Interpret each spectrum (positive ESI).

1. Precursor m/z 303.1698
top, 70-100%:
180.1017 [C10H14NO2+ (C7H9NO lost)]
mid, 10-30%:
120.0813 [C8H10N+ (C9H13NO3 lost)] 121.0880 [C8H11N+•] 124.0758 [C7H10NO+ (C10H13NO2 lost)] 138.0925 181.1048
low, 0-10%:
96.0810 [C6H10N+] 106.0650 [C7H8N+ (C10H15NO3 lost)] 129.1014 134.0995 164.0717 171.1143 242.1200 257.0904
Annotation: Ion C17H23N2O3+, likely [M+H]+ of C17H22N2O3; structure open. This scan alone may not settle the call. Observed at 3.9 min.

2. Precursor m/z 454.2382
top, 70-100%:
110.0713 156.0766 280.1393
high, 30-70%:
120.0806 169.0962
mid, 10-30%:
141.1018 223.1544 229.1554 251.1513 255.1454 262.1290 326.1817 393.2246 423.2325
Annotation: By mass alone: 120.0806 C8H10N+. Possible markers: 120.0806 (phenylalanine immonium). Ranked ion formulas (unconfirmed): C18H36N3O10+ 0.14. Observed at 3.9 min.

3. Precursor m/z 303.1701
top, 70-100%:
180.1013 [C10H14NO2+ (C7H9NO lost)]
mid, 10-30%:
124.0754 [C7H10NO+ (C10H13NO2 lost)] 181.1040
low, 0-10%:
110.0714 120.0820 121.0873 130.0685 138.0893 157.0615 [C6H9N2O3+ (C11H14 lost)] 162.0945 165.1276 [C11H17O+ (C6H6N2O2 lost)] 173.1041 257.1378 258.1562
Annotation: Ion formula probably C17H23N2O3+. Observed at 3.9 min.

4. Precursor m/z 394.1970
top, 70-100%:
120.0807 [C8H10N+]
mid, 10-30%:
132.1006 [C6H14NO2+] 201.1217 [C9H17N2O3+ (C10H11NO3 lost)] 217.0959 [C12H13N2O2+ (C7H15NO4 lost)] 235.1080 [C12H15N2O3+ (C7H13NO3 lost)]
low, 0-10%:
103.0534 [C8H7+] 121.0830 166.0855 [C9H12NO2+] 187.1073 [C8H15N2O3+] 190.0875 191.1190 212.0913 247.1297 [C10H19N2O5+ (C9H9NO lost)] 263.1015 [C13H15N2O4+ (C6H13NO2 lost)]
Annotation: Ion C19H28N3O6+, likely [M+H]+ of C19H27N3O6; structure open. Class: Polypeptides. Observed at 4.0 min.
Structure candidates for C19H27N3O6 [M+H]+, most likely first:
  Phe-Asp-Ile, CCC(C)C(NC(=O)C(CC(=O)O)NC(=O)C(N)Cc1ccccc1)C(=O)O, p=0.19
  Phe-Asp-Leu, CC(C)CC(NC(=O)C(CC(=O)O)NC(=O)C(N)Cc1ccccc1)C(=O)O, p=0.13
  not listed, p=0.68

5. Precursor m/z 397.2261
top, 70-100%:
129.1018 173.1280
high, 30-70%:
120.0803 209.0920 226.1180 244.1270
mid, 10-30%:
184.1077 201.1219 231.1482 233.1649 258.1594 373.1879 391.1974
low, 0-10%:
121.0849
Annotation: By mass alone: 120.0803 C8H10N+. Possible markers: 120.0803 (phenylalanine immonium). Observed at 4.1 min.

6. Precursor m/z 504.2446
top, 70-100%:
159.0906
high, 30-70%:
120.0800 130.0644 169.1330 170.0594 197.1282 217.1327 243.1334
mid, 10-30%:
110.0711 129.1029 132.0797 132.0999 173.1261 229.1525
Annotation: By mass alone: 130.0644 C9H8N+, 129.1029 C6H13N2O+. Possible markers: 130.0644 (indole methylene). Observed at 4.1 min.

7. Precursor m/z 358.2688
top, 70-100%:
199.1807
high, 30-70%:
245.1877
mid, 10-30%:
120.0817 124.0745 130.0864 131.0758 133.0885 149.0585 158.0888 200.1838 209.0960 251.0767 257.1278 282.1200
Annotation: The ion is C18H36N3O4+. This scan alone may not settle the call. Observed at 4.2 min.

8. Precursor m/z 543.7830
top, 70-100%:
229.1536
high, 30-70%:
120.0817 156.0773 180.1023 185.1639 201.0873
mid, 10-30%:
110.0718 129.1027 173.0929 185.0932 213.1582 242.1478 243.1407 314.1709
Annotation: By mass alone: 129.1027 C6H13N2O+, 120.0817 C8H10N+. Possible markers: 120.0817 (phenylalanine immonium). Observed at 4.2 min.

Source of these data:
Listed for the study as a whole: Homo sapiens, Rattus norvegicus
Instrument: maXis
Preparation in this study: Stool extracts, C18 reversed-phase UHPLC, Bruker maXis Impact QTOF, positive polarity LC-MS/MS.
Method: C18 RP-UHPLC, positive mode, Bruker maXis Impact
Material: stool
Title: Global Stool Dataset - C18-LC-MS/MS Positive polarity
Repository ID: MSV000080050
